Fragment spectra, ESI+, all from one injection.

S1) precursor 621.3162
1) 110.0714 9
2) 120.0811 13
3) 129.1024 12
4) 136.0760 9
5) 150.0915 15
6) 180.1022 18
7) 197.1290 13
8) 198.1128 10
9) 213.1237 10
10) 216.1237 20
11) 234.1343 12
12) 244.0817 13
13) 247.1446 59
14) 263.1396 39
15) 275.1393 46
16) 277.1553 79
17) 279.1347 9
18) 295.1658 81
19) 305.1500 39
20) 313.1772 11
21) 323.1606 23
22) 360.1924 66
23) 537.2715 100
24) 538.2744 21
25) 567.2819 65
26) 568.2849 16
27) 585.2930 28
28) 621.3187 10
Fragments with one fitting formula: 150.0915 C9H12NO+, 136.0760 C8H10NO+, 129.1024 C6H13N2O+, 110.0714 C5H8N3+. Eluted at 3.0 min.

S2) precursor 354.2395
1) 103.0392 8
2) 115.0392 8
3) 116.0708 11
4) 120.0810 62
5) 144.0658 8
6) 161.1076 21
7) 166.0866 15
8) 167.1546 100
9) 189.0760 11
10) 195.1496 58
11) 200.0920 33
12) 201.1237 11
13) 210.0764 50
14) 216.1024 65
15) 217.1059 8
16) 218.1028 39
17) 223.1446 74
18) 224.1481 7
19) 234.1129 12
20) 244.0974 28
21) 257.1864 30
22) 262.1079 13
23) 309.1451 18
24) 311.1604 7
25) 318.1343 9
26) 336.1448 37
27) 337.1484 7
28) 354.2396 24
Likely formula C18H31N3O4 ([M+H]+, ion C18H32N3O4+). Eluted at 3.0 min.
Peak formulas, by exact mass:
103.0392: C4H7O3+
115.0392: C5H7O3+
116.0708: C5H10NO2+
144.0658: C6H10NO3+
161.1076: C10H13N2+ (loss of C8H19NO4)
166.0866: C9H12NO2+ (loss of C9H20N2O2)
167.1546: C10H19N2+ (loss of C8H13NO4)
195.1496: C11H19N2O+ (loss of C7H13NO3)
200.0920: C9H14NO4+ (loss of C9H18N2)
201.1237: C9H17N2O3+ (loss of C9H15NO)
210.0764: C10H12NO4+ (loss of C8H20N2)
223.1446: C12H19N2O2+ (loss of C6H13NO2)
257.1864: C13H25N2O3+ (loss of C5H7NO)
354.2396: C18H32N3O4+ (precursor)

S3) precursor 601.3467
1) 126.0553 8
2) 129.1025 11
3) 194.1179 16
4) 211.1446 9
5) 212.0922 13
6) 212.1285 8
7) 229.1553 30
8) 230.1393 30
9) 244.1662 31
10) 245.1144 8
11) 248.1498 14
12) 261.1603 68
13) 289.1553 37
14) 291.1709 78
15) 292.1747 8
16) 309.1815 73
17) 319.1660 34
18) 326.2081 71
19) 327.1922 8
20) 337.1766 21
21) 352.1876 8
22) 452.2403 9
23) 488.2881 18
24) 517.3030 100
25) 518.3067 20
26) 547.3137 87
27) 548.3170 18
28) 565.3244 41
Likely formula C28H48N4O10 ([M+H]+, ion C28H49N4O10+). Eluted at 3.0 min.
Peak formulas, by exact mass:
126.0553: C6H8NO2+
129.1025: C6H13N2O+
194.1179: C11H16NO2+
211.1446: C11H19N2O2+
212.0922: C10H14NO4+
212.1285: C11H18NO3+
229.1553: C11H21N2O3+
230.1393: C11H20NO4+
244.1662: C11H22N3O3+
248.1498: C11H22NO5+
261.1603: C15H21N2O2+
289.1553: C16H21N2O3+
291.1709: C16H23N2O3+
309.1815: C16H25N2O4+
319.1660: C17H23N2O4+
326.2081: C16H28N3O4+
327.1922: C16H27N2O5+
337.1766: C17H25N2O5+
352.1876: C17H26N3O5+
452.2403: C22H34N3O7+ (loss of C6H15NO3)
488.2881: C27H40N2O6+•
547.3137: C28H43N4O7+ (loss of 3 H2O)
565.3244: C28H45N4O8+ (loss of 2 H2O)

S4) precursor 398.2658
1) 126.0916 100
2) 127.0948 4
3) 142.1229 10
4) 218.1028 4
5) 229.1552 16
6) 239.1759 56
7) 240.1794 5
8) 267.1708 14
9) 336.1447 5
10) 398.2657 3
Ion formula probably C20H36N3O5+. Eluted at 2.9 min.
Peak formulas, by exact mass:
126.0916: C7H12NO+
142.1229: C8H16NO+
229.1552: C11H21N2O3+ (loss of C9H15NO2)
239.1759: C13H23N2O2+ (loss of C7H13NO3)
267.1708: C14H23N2O3+ (loss of C6H13NO2)
398.2657: C20H36N3O5+ (precursor)

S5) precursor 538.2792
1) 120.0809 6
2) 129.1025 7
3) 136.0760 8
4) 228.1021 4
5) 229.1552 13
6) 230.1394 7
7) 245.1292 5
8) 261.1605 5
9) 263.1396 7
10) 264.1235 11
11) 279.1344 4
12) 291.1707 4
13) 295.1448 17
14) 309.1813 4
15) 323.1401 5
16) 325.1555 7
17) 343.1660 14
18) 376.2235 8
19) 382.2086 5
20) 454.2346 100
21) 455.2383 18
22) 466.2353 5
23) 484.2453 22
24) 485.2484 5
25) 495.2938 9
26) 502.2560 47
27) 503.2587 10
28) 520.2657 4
Fragments with one fitting formula: 136.0760 C8H10NO+, 129.1025 C6H13N2O+. Eluted at 2.9 min.

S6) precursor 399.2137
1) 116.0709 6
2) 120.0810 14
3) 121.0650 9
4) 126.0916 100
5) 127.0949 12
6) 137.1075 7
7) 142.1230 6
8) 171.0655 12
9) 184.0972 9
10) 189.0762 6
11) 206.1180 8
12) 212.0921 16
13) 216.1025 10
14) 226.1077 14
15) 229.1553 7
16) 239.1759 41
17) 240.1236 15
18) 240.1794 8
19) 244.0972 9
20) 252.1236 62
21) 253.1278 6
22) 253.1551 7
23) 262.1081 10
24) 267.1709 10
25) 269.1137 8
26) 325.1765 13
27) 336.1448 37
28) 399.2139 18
Ion formula probably C19H31N2O7+. A better scan would help confirm this. Eluted at 3.1 min.
Peak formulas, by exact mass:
116.0709: C5H10NO2+
121.0650: C8H9O+
126.0916: C7H12NO+
137.1075: C8H13N2+
142.1230: C8H16NO+
171.0655: C8H11O4+
184.0972: C9H14NO3+
189.0762: C8H13O5+
206.1180: C12H16NO2+ (loss of C7H15NO5)
212.0921: C10H14NO4+ (loss of C9H17NO3)
216.1025: C13H14NO2+ (loss of C6H17NO5)
226.1077: C11H16NO4+ (loss of C8H15NO3)
229.1553: C11H21N2O3+ (loss of C8H10O4)
239.1759: C13H23N2O2+ (loss of C6H8O5)
240.1236: C12H18NO4+ (loss of C7H13NO3)
252.1236: C13H18NO4+ (loss of C6H13NO3)
253.1551: C13H21N2O3+ (loss of C6H10O4)
267.1709: C14H23N2O3+ (loss of C5H8O4)
269.1137: C12H17N2O5+ (loss of C7H14O2)
325.1765: C16H25N2O5+ (loss of C3H6O2)
336.1448: C17H22NO6+ (loss of C2H9NO)
399.2139: C19H31N2O7+ (precursor)

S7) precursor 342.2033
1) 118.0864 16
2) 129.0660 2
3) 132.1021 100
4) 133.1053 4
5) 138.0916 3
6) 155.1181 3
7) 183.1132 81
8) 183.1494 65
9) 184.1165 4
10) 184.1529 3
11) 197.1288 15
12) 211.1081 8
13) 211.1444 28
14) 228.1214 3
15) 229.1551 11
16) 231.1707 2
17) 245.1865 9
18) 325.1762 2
Likely formula C16H27N3O5 ([M+H]+, ion C16H28N3O5+). Eluted at 2.8 min.
Peak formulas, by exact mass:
118.0864: C5H12NO2+
132.1021: C6H14NO2+
183.1132: C9H15N2O2+ (loss of C7H13NO3)
183.1494: C10H19N2O+ (loss of C6H9NO4)
197.1288: C10H17N2O2+ (loss of C6H11NO3)
211.1081: C10H15N2O3+ (loss of C6H13NO2)
211.1444: C11H19N2O2+ (loss of C5H9NO3)
229.1551: C11H21N2O3+ (loss of C5H7NO2)
245.1865: C12H25N2O3+ (loss of C4H3NO2)

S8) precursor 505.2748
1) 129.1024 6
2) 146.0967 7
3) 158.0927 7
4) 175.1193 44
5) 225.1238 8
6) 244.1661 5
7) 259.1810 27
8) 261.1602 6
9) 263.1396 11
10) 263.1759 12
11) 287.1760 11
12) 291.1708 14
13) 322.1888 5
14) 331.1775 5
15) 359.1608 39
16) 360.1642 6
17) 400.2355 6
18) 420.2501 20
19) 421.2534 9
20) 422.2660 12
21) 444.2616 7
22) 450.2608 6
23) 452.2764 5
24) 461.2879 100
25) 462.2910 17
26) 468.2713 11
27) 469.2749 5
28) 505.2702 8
Ion formula probably C24H37N6O6+. A better scan would help confirm this. Eluted at 2.7 min.
Peak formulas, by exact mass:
129.1024: C6H13N2O+
146.0967: C10H12N+
158.0927: C6H12N3O2+
175.1193: C6H15N4O2+
225.1238: C11H17N2O3+
244.1661: C11H22N3O3+
259.1810: C16H23N2O+
261.1602: C15H21N2O2+
263.1396: C14H19N2O3+
263.1759: C15H23N2O2+
287.1760: C17H23N2O2+
291.1708: C16H23N2O3+
331.1775: C17H23N4O3+ (loss of C7H14N2O3)
359.1608: C19H23N2O5+ (loss of C5H14N4O)
400.2355: C21H30N5O3+ (loss of C3H7NO3)
420.2501: C22H34N3O5+ (loss of C2H3N3O)
422.2660: C22H36N3O5+ (loss of C2HN3O)
444.2616: C23H34N5O4+ (loss of CH3NO2)
450.2608: C23H36N3O6+ (loss of CHN3)
461.2879: C23H37N6O4+ (loss of CO2)

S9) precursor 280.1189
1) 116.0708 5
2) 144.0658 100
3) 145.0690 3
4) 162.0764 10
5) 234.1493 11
[M+H]+ of C14H17NO5; best candidate, uncertain: 2-[(2-phenylacetyl)amino]hexanedioic acid, O=C(O)CCCC(NC(=O)Cc1ccccc1)C(=O)O. Eluted at 2.8 min.
Peak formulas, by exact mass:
116.0708: C5H10NO2+ (loss of C9H8O3)
144.0658: C6H10NO3+ (loss of C8H8O2)
162.0764: C6H12NO4+ (loss of C8H6O)
Structure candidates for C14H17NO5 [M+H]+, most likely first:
0.65 2-[(2-phenylacetyl)amino]hexanedioic acid, O=C(O)CCCC(NC(=O)Cc1ccccc1)C(=O)O
0.35 other

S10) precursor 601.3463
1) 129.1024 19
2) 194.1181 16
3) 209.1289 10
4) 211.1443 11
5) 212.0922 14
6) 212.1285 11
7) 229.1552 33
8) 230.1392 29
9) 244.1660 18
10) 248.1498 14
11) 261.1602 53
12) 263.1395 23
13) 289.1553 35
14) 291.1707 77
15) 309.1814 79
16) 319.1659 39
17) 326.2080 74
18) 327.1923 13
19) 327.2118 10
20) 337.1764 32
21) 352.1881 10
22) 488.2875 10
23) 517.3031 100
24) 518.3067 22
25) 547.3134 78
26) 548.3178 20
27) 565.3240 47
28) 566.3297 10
Likely formula C28H48N4O10 ([M+H]+, ion C28H49N4O10+). Eluted at 3.2 min.
Peak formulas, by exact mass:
129.1024: C6H13N2O+
194.1181: C11H16NO2+
209.1289: C11H17N2O2+
211.1443: C11H19N2O2+
212.0922: C10H14NO4+
212.1285: C11H18NO3+
229.1552: C11H21N2O3+
230.1392: C11H20NO4+
244.1660: C11H22N3O3+
248.1498: C11H22NO5+
261.1602: C15H21N2O2+
263.1395: C14H19N2O3+
289.1553: C16H21N2O3+
291.1707: C16H23N2O3+
309.1814: C16H25N2O4+
319.1659: C17H23N2O4+
326.2080: C16H28N3O4+
327.1923: C16H27N2O5+
337.1764: C17H25N2O5+
488.2875: C24H42NO9+ (loss of C4H7N3O)
547.3134: C28H43N4O7+ (loss of 3 H2O)
565.3240: C28H45N4O8+ (loss of 2 H2O)

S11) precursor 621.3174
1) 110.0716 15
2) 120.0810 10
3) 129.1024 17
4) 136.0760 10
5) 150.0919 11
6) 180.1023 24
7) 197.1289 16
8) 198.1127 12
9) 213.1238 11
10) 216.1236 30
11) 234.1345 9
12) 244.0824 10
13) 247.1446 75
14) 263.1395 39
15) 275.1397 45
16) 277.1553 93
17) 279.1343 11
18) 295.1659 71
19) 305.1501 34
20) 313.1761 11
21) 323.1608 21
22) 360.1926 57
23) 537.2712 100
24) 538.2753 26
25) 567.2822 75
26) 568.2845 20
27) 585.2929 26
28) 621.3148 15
Candidate ion formulas, none certain: C35H45N2O8+ 0.12. Fragments with one fitting formula: 150.0919 C9H12NO+, 136.0760 C8H10NO+, 129.1024 C6H13N2O+, 110.0716 C5H8N3+. Eluted at 2.9 min.

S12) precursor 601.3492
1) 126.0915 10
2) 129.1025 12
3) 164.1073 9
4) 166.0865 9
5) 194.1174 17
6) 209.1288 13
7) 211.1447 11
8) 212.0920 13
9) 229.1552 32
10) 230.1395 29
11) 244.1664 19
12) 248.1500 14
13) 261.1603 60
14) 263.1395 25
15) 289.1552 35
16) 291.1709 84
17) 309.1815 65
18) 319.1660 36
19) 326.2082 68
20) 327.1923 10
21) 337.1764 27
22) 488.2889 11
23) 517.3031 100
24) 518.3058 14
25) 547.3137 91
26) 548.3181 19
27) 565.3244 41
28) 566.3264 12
Candidate ion formulas, none certain: C33H49N2O8+ 0.84. Top candidate: [M+H]+ of C33H48N2O8. If C33H49N2O8+: main product ions: 337.1764 C17H25N2O5+, 327.1923 C16H27N2O5+, 319.1660 C17H23N2O4+, 309.1815 C16H25N2O4+, 291.1709 C16H23N2O3+, 289.1552 C16H21N2O3+, 263.1395 C14H19N2O3+, 261.1603 C15H21N2O2+, 248.1500 C11H22NO5+, 230.1395 C11H20NO4+, 229.1552 C11H21N2O3+, 212.0920 C10H14NO4+, 211.1447 C11H19N2O2+, 209.1288 C11H17N2O2+, 194.1174 C11H16NO2+, 166.0865 C9H12NO2+, 164.1073 C10H14NO+, 129.1025 C6H13N2O+, 126.0915 C7H12NO+. Eluted at 3.2 min.

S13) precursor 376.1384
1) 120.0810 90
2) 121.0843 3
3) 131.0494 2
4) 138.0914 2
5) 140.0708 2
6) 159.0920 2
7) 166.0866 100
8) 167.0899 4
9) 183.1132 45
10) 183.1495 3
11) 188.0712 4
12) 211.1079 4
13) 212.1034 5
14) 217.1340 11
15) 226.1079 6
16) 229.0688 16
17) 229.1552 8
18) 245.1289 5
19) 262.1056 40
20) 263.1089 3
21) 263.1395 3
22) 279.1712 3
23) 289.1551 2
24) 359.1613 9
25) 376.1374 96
Ion formula probably C17H23NNaO7+. A better scan would help confirm this. Eluted at 3.1 min.
Peak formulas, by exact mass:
166.0866: C9H12NO2+
226.1079: C11H16NO4+ (loss of C6H7NaO3)
229.0688: C8H14NaO6+ (loss of C9H9NO)
262.1056: C12H17NNaO4+ (loss of C5H6O3)
376.1374: C17H23NNaO7+ (precursor)

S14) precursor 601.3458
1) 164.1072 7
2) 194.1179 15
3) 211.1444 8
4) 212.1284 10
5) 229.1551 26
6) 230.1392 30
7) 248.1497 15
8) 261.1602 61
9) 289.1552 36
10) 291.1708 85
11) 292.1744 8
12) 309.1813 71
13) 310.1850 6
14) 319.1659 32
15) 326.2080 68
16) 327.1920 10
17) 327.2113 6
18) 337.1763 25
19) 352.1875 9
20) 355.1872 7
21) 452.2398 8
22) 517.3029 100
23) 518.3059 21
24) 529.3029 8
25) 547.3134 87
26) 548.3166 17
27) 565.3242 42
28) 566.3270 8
Likely formula C28H48N4O10 ([M+H]+, ion C28H49N4O10+). Eluted at 2.9 min.
Peak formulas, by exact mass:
164.1072: C10H14NO+
194.1179: C11H16NO2+
211.1444: C11H19N2O2+
212.1284: C11H18NO3+
229.1551: C11H21N2O3+
230.1392: C11H20NO4+
248.1497: C11H22NO5+
261.1602: C15H21N2O2+
289.1552: C16H21N2O3+
291.1708: C16H23N2O3+
309.1813: C16H25N2O4+
319.1659: C17H23N2O4+
326.2080: C16H28N3O4+
327.1920: C16H27N2O5+
337.1763: C17H25N2O5+
352.1875: C17H26N3O5+
355.1872: C17H27N2O6+
452.2398: C22H34N3O7+ (loss of C6H15NO3)
547.3134: C28H43N4O7+ (loss of 3 H2O)
565.3242: C28H45N4O8+ (loss of 2 H2O)

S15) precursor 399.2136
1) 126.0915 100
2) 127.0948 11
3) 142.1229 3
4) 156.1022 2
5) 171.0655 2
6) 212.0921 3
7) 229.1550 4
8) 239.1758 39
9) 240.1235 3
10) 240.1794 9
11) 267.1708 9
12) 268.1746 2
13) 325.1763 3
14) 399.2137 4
Likely formula C19H30N2O7 ([M+H]+, ion C19H31N2O7+). A better scan would help confirm this. Eluted at 3.0 min.
Peak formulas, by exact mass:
126.0915: C7H12NO+
239.1758: C13H23N2O2+ (loss of C6H8O5)
267.1708: C14H23N2O3+ (loss of C5H8O4)
399.2137: C19H31N2O7+ (precursor)

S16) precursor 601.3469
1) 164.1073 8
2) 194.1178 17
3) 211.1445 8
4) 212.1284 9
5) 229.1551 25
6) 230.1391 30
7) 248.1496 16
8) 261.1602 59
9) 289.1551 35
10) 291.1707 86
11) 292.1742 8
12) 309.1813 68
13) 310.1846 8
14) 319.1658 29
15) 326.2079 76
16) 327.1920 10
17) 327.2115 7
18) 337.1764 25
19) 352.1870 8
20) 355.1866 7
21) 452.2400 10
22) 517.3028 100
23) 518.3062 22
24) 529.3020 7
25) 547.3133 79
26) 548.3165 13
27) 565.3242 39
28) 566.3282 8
Likely formula C28H48N4O10 ([M+H]+, ion C28H49N4O10+). Eluted at 2.7 min.
Peak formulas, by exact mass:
164.1073: C10H14NO+
194.1178: C11H16NO2+
211.1445: C11H19N2O2+
212.1284: C11H18NO3+
229.1551: C11H21N2O3+
230.1391: C11H20NO4+
248.1496: C11H22NO5+
261.1602: C15H21N2O2+
289.1551: C16H21N2O3+
291.1707: C16H23N2O3+
309.1813: C16H25N2O4+
319.1658: C17H23N2O4+
326.2079: C16H28N3O4+
327.1920: C16H27N2O5+
337.1764: C17H25N2O5+
352.1870: C17H26N3O5+
355.1866: C17H27N2O6+
452.2400: C22H34N3O7+ (loss of C6H15NO3)
547.3133: C28H43N4O7+ (loss of 3 H2O)
565.3242: C28H45N4O8+ (loss of 2 H2O)

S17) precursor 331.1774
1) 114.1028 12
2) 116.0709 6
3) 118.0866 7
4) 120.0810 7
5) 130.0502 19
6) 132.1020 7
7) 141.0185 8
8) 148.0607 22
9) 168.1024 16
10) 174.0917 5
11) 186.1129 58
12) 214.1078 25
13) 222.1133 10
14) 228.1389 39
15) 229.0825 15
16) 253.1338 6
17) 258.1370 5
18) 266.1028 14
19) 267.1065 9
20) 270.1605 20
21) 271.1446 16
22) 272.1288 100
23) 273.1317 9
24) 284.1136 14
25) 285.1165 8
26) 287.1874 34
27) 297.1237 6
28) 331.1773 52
Losses from the precursor: CO2 to 287.1874. Fragments with one fitting formula: 168.1024 C9H14NO2+, 132.1020 C6H14NO2+, 130.0502 C5H8NO3+, 118.0866 C5H12NO2+, 116.0709 C5H10NO2+, 114.1028 C5H12N3+. Eluted at 2.9 min.

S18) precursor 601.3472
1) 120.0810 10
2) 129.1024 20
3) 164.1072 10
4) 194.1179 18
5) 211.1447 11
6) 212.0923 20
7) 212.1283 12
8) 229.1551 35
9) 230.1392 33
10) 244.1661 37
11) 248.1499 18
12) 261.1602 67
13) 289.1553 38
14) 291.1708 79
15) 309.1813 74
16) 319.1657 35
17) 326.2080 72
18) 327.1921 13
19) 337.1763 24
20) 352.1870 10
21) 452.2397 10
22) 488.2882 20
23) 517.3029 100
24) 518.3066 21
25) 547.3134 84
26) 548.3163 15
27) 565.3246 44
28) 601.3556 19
Likely formula C28H48N4O10 ([M+H]+, ion C28H49N4O10+). Eluted at 3.1 min.
Peak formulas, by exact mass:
129.1024: C6H13N2O+
164.1072: C10H14NO+
194.1179: C11H16NO2+
211.1447: C11H19N2O2+
212.0923: C10H14NO4+
212.1283: C11H18NO3+
229.1551: C11H21N2O3+
230.1392: C11H20NO4+
244.1661: C11H22N3O3+
248.1499: C11H22NO5+
261.1602: C15H21N2O2+
289.1553: C16H21N2O3+
291.1708: C16H23N2O3+
309.1813: C16H25N2O4+
319.1657: C17H23N2O4+
326.2080: C16H28N3O4+
327.1921: C16H27N2O5+
337.1763: C17H25N2O5+
352.1870: C17H26N3O5+
452.2397: C22H34N3O7+ (loss of C6H15NO3)
488.2882: C27H40N2O6+•
547.3134: C28H43N4O7+ (loss of 3 H2O)
565.3246: C28H45N4O8+ (loss of 2 H2O)

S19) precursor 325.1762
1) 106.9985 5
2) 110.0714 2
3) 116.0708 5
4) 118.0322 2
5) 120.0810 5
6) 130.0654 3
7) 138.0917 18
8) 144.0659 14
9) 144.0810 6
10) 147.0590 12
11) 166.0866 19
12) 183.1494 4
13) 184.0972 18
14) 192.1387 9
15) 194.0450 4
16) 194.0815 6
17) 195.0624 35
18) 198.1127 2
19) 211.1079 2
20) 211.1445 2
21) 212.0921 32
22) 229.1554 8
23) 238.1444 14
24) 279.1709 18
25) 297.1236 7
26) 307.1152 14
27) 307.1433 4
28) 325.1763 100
The ion is C16H25N2O5+. This ion alone may not settle the call. Eluted at 2.9 min.
Peak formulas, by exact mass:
106.9985: C2H3O5+
116.0708: C5H10NO2+
130.0654: C9H8N+ (loss of C7H17NO5)
138.0917: C8H12NO+ (loss of C8H13NO4)
144.0659: C6H10NO3+ (loss of C10H15NO2)
144.0810: C10H10N+ (loss of C6H15NO5)
166.0866: C9H12NO2+ (loss of C7H13NO3)
183.1494: C10H19N2O+ (loss of C6H6O4)
184.0972: C9H14NO3+ (loss of C7H11NO2)
192.1387: C12H18NO+ (loss of C4H7NO4)
194.0450: C9H8NO4+ (loss of C7H17NO)
194.0815: C10H12NO3+ (loss of C6H13NO2)
198.1127: C10H16NO3+ (loss of C6H9NO2)
211.1079: C10H15N2O3+ (loss of C6H10O2)
211.1445: C11H19N2O2+ (loss of C5H6O3)
212.0921: C10H14NO4+ (loss of C6H11NO)
229.1554: C11H21N2O3+ (loss of C5H4O2)
238.1444: C13H20NO3+ (loss of C3H5NO2)
279.1709: C15H23N2O3+ (loss of CH2O2)
325.1763: C16H25N2O5+ (precursor)

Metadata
Organism or sample type: Bacillus sp. YR335
Mass spectrometer: Q Exactive
Run details: medium: R2A; method: C18 reverse phase, positive mode, Q Exactive; extract: methanol-water (1:1); strain: Bacillus sp. YR335; material: culture supernatant
Project: Populus trees 153 microbial isolates
Repository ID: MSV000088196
